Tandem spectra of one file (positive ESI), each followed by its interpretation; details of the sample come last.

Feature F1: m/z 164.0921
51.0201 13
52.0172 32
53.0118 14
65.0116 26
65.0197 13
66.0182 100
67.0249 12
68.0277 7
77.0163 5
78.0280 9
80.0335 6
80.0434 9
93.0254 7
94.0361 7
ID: Ion formula C7H10N5+; adduct and structure open. This scan alone may not settle the call. Much of the strong signal is not assigned to this ion. Retention time: 0.6 min.

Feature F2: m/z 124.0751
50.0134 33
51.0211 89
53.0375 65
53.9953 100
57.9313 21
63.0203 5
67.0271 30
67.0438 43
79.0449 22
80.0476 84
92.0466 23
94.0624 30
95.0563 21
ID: Ion formula C7H10NO+; adduct and structure open. Much of the strong signal is not assigned to this ion. Retention time: 0.7 min.

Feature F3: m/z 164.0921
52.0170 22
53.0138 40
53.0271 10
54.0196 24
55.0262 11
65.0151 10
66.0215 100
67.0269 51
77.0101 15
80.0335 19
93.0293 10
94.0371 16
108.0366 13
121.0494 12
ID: [M+H]+ of C7H9N5; best candidate, uncertain: 6-dimethylaminopurine, CN(C)c1ncnc2nc[nH]c12. This scan alone may not settle the call. (p = 0.67). Retention time: 0.6 min.
Structure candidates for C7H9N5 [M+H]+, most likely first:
  6-dimethylaminopurine, CN(C)c1ncnc2nc[nH]c12 (0.67)
  N,N-dimethylpurin-4-amine, CN(C)C12N=CN=CC1=NC=N2 (0.03)
  other (0.30)
Fragment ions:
  52.0170 = C3H2N+
  53.0138 = C2HN2+
  121.0494 = C5H5N4+

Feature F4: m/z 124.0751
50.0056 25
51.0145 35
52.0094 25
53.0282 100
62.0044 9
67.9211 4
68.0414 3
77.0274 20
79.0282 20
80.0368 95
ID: Ion formula C7H10NO+; adduct and structure open. Much of the strong signal is not assigned to this ion. Retention time: 0.7 min.

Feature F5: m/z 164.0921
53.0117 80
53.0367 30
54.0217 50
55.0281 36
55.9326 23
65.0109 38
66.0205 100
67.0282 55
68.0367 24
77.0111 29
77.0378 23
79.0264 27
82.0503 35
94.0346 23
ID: [M+H]+ of C7H9N5; best candidate, uncertain: 6-dimethylaminopurine, CN(C)c1ncnc2nc[nH]c12. (p = 0.57). Retention time: 0.7 min.
Structure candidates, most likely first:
  6-dimethylaminopurine, CN(C)c1ncnc2nc[nH]c12 as [M+H]+ (0.57)
  3,9-dimethyladenine, Cn1cnc2c(N)nc[n+](C)c21 as [M]+ (0.04)
  other (0.39)
Fragment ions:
  53.0117 = C2HN2+
  55.0281 = C2H3N2+
  67.0282 = C3H3N2+

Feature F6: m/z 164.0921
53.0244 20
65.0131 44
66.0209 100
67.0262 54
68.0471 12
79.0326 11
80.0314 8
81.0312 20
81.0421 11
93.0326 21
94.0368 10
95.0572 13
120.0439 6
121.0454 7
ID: [M+H]+ of C7H9N5; best candidate, uncertain: 6-dimethylaminopurine, CN(C)c1ncnc2nc[nH]c12. (p = 0.69). Retention time: 0.6 min.
Structure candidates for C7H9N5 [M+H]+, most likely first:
  6-dimethylaminopurine, CN(C)c1ncnc2nc[nH]c12 (0.69)
  other (0.31)
Fragment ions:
  65.0131 = C3HN2+

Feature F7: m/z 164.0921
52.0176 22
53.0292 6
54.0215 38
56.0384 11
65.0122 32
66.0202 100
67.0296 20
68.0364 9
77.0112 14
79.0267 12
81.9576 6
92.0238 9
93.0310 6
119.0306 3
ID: [M+H]+ of C7H9N5, probably 6-dimethylaminopurine, CN(C)c1ncnc2nc[nH]c12. (p = 0.86). Retention time: 0.6 min.
Structure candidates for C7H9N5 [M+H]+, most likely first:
  6-dimethylaminopurine, CN(C)c1ncnc2nc[nH]c12 (0.86)
  other (0.14)
Fragment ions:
  52.0176 = C3H2N+
  65.0122 = C3HN2+
  67.0296 = C3H3N2+
  92.0238 = C4H2N3+

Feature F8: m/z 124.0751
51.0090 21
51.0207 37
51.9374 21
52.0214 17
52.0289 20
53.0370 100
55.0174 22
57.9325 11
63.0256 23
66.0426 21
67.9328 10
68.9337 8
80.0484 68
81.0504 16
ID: C7H10NO+; most likely C7H9NO as [M+H]+. No structure assigned. This scan alone may not settle the call. (p = 0.86). Retention time: 0.5 min.
Structure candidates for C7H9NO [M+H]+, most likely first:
  4-Methoxyaniline, COc1ccc(N)cc1 (0.30)
  4-amino-2-methylphenol, Cc1cc(N)ccc1O (0.05)
  5-(dimethylamino)pent-2-en-4-ynal, CN(C)C#CC=CC=O (0.03)
  other (0.62)
Fragment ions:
  53.0370 = C4H5+
  55.0174 = C3H3O+
  80.0484 = C5H6N+

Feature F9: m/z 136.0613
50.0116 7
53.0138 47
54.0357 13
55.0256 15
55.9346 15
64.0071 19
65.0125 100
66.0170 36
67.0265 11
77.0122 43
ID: Ion formula C5H6N5+; adduct and structure open. This scan alone may not settle the call. (p = 0.98). Retention time: 0.5 min.
Fragment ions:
  53.0138 = C2HN2+
  65.0125 = C3HN2+
  77.0122 = C4HN2+

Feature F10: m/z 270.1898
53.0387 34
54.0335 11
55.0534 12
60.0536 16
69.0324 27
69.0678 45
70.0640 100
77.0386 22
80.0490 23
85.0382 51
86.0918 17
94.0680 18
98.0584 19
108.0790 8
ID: Low-mass fragments fit 85.0382 C3H5N2O+, 70.0640 C4H8N+, 55.0534 C4H7+, 54.0335 C3H4N+, 53.0387 C4H5+. Retention time: 0.7 min.

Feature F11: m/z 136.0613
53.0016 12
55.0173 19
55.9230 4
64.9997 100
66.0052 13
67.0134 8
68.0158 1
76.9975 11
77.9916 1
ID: Ion formula probably C5H6N5+. This scan alone may not settle the call. Much of the strong signal is not assigned to this ion. Retention time: 0.5 min.

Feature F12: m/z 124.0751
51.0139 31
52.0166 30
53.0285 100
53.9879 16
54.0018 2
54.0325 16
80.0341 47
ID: Ion formula C7H10NO+; adduct and structure open. This scan alone may not settle the call. Much of the strong signal is not assigned to this ion. Retention time: 0.5 min.

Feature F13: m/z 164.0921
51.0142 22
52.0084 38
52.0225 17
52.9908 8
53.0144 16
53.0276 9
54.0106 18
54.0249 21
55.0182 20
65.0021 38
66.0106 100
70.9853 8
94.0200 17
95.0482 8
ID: Ion formula C7H10N5+; adduct and structure open. This scan alone may not settle the call. Much of the strong signal is not assigned to this ion. Retention time: 0.7 min.

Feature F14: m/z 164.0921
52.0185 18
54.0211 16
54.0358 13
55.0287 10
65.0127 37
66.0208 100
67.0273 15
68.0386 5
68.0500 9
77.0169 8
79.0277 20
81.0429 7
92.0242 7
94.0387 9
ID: [M+H]+ of C7H9N5, probably 6-dimethylaminopurine, CN(C)c1ncnc2nc[nH]c12. (p = 0.86). Retention time: 0.6 min.
Structure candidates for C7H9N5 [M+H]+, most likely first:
  6-dimethylaminopurine, CN(C)c1ncnc2nc[nH]c12 (0.86)
  other (0.14)
Fragment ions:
  52.0185 = C3H2N+
  55.0287 = C2H3N2+
  65.0127 = C3HN2+
  67.0273 = C3H3N2+
  68.0500 = C4H6N+
  79.0277 = C4H3N2+
  81.0429 = C4H5N2+
  92.0242 = C4H2N3+
  94.0387 = C4H4N3+

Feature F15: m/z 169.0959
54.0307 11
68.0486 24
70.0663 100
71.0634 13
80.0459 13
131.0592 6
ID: C8H13N2O2+; most likely C8H12N2O2 as [M+H]+. No structure assigned. This scan alone may not settle the call. (p = 0.90). Retention time: 0.7 min.
Fragment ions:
  68.0486 = C4H6N+
  70.0663 = C4H8N+

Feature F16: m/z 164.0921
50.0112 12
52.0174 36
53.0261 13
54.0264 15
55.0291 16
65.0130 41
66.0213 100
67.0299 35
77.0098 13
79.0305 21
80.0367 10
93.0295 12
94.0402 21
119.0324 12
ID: [M+H]+ of C7H9N5; best candidate, uncertain: 6-dimethylaminopurine, CN(C)c1ncnc2nc[nH]c12. (p = 0.68). Retention time: 0.6 min.
Structure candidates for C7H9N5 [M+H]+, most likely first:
  6-dimethylaminopurine, CN(C)c1ncnc2nc[nH]c12 (0.68)
  other (0.32)
Fragment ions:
  52.0174 = C3H2N+
  55.0291 = C2H3N2+
  65.0130 = C3HN2+
  67.0299 = C3H3N2+
  94.0402 = C4H4N3+

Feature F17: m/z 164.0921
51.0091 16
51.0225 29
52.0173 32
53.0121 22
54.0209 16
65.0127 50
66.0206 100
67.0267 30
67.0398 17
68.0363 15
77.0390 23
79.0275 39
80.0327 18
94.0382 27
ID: C7H10N5+; most likely C7H9N5 as [M+H]+. No structure assigned. (p = 0.87). Retention time: 0.7 min.
Structure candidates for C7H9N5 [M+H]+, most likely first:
  6-dimethylaminopurine, CN(C)c1ncnc2nc[nH]c12 (0.19)
  other (0.81)
Fragment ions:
  51.0225 = C4H3+
  52.0173 = C3H2N+
  53.0121 = C2HN2+
  65.0127 = C3HN2+
  79.0275 = C4H3N2+
  94.0382 = C4H4N3+

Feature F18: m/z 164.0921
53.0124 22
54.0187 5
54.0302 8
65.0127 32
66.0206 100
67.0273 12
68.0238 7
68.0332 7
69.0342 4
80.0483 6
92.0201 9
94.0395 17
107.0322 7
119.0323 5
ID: [M+H]+ of C7H9N5, probably 6-dimethylaminopurine, CN(C)c1ncnc2nc[nH]c12. (p = 0.84). Retention time: 0.6 min.
Structure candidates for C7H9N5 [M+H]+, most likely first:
  6-dimethylaminopurine, CN(C)c1ncnc2nc[nH]c12 (0.84)
  other (0.16)
Fragment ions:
  53.0124 = C2HN2+
  65.0127 = C3HN2+
  67.0273 = C3H3N2+
  80.0483 = C5H6N+
  94.0395 = C4H4N3+

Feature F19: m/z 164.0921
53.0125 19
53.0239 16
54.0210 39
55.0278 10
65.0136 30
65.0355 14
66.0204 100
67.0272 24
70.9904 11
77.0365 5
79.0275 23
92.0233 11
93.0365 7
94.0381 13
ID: [M+H]+ of C7H9N5, probably 6-dimethylaminopurine, CN(C)c1ncnc2nc[nH]c12. (p = 0.85). Retention time: 0.6 min.
Structure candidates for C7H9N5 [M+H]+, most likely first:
  6-dimethylaminopurine, CN(C)c1ncnc2nc[nH]c12 (0.85)
  other (0.15)
Fragment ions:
  53.0125 = C2HN2+
  55.0278 = C2H3N2+
  65.0136 = C3HN2+
  67.0272 = C3H3N2+
  79.0275 = C4H3N2+
  92.0233 = C4H2N3+
  94.0381 = C4H4N3+

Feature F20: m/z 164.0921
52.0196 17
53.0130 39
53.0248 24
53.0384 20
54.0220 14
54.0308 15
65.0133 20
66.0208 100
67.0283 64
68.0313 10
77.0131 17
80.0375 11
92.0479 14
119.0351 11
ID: [M+H]+ of C7H9N5, probably 6-dimethylaminopurine, CN(C)c1ncnc2nc[nH]c12. (p = 0.84). Retention time: 0.6 min.
Structure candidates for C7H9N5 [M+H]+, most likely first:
  6-dimethylaminopurine, CN(C)c1ncnc2nc[nH]c12 (0.84)
  other (0.16)
Fragment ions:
  52.0196 = C3H2N+
  53.0130 = C2HN2+
  53.0384 = C4H5+
  65.0133 = C3HN2+
  67.0283 = C3H3N2+
  77.0131 = C4HN2+
  119.0351 = C5H3N4+

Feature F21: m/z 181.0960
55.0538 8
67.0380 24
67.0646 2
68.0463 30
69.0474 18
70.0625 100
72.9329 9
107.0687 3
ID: Ion formula C9H13N2O2+; adduct and structure open. This scan alone may not settle the call. Much of the strong signal is not assigned to this ion. Retention time: 0.6 min.

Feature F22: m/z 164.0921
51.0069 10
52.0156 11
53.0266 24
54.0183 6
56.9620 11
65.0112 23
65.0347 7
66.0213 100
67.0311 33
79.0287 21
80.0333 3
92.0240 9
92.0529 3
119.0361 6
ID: [M+H]+ of C7H9N5; best candidate, uncertain: 6-dimethylaminopurine, CN(C)c1ncnc2nc[nH]c12. This scan alone may not settle the call. (p = 0.67). Retention time: 0.6 min.
Structure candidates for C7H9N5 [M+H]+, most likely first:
  6-dimethylaminopurine, CN(C)c1ncnc2nc[nH]c12 (0.67)
  other (0.33)
Fragment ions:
  79.0287 = C4H3N2+
  92.0240 = C4H2N3+
  119.0361 = C5H3N4+

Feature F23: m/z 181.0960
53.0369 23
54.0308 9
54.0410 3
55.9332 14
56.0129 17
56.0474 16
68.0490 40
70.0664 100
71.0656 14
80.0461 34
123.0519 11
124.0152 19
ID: Ion formula C9H13N2O2+; adduct and structure open. This scan alone may not settle the call. (p = 0.98). Retention time: 0.6 min.
Fragment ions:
  53.0369 = C4H5+
  56.0129 = C2H2NO+
  68.0490 = C4H6N+
  70.0664 = C4H8N+

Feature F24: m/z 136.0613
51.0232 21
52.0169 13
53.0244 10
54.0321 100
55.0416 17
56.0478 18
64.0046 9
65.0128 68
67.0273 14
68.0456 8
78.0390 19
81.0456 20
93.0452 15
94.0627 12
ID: Ion formula C5H6N5+; adduct and structure open. This scan alone may not settle the call. (p = 0.97). Retention time: 0.6 min.
Fragment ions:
  52.0169 = C3H2N+
  54.0321 = C3H4N+
  65.0128 = C3HN2+
  67.0273 = C3H3N2+
  81.0456 = C4H5N2+

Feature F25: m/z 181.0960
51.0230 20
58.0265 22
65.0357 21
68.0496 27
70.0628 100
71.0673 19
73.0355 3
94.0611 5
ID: Ion formula C9H13N2O2+; adduct and structure open. This scan alone may not settle the call. Much of the strong signal is not assigned to this ion. Retention time: 0.6 min.

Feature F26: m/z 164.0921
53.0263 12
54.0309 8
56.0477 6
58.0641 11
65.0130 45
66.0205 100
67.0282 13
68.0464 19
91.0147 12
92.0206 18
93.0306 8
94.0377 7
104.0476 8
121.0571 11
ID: [M+H]+ of C7H9N5; best candidate, uncertain: 6-dimethylaminopurine, CN(C)c1ncnc2nc[nH]c12. (p = 0.52). Retention time: 0.6 min.
Structure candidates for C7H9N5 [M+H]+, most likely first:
  6-dimethylaminopurine, CN(C)c1ncnc2nc[nH]c12 (0.52)
  N,N-dimethylpurin-4-amine, CN(C)C12N=CN=CC1=NC=N2 (0.05)
  other (0.43)
Fragment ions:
  56.0477 = C3H6N+
  58.0641 = C3H8N+
  65.0130 = C3HN2+
  67.0282 = C3H3N2+

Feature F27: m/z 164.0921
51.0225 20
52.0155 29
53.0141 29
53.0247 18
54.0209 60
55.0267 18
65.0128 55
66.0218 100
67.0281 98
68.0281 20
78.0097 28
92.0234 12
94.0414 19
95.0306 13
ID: [M+H]+ of C7H9N5; best candidate, uncertain: 6-dimethylaminopurine, CN(C)c1ncnc2nc[nH]c12. (p = 0.54). Retention time: 0.6 min.
Structure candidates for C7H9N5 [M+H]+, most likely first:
  6-dimethylaminopurine, CN(C)c1ncnc2nc[nH]c12 (0.54)
  other (0.46)
Fragment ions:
  51.0225 = C4H3+
  53.0141 = C2HN2+
  65.0128 = C3HN2+
  67.0281 = C3H3N2+
  78.0097 = C3N3+
  92.0234 = C4H2N3+

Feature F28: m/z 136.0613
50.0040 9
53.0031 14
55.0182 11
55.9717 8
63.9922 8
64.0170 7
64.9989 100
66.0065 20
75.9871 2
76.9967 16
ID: Ion formula probably C5H6N5+. This scan alone may not settle the call. Much of the strong signal is not assigned to this ion. Retention time: 0.5 min.

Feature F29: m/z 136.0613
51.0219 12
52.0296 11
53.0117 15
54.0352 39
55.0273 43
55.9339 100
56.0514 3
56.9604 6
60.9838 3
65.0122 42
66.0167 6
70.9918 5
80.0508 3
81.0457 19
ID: Ion formula C5H6N5+; adduct and structure open. (p = 1.00). Retention time: 0.6 min.
Fragment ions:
  53.0117 = C2HN2+
  54.0352 = C3H4N+
  55.0273 = C2H3N2+
  65.0122 = C3HN2+
  81.0457 = C4H5N2+

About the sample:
Source: Antarctic bacteria
MS platform: Agilent QTOF
Study design: Antarctic bacterial strains were grown in several culture media and exposed to elicitors (sodium nitroprusside, lipopolysaccharide, coculture) to activate silent secondary metabolite production. Ethyl acetate extracts were profiled by LC-QTOF-MS/MS and molecular networking, with uninoculated media as controls.
Sample: treatment: sodium nitroprusside (SNP); medium: YES
Study: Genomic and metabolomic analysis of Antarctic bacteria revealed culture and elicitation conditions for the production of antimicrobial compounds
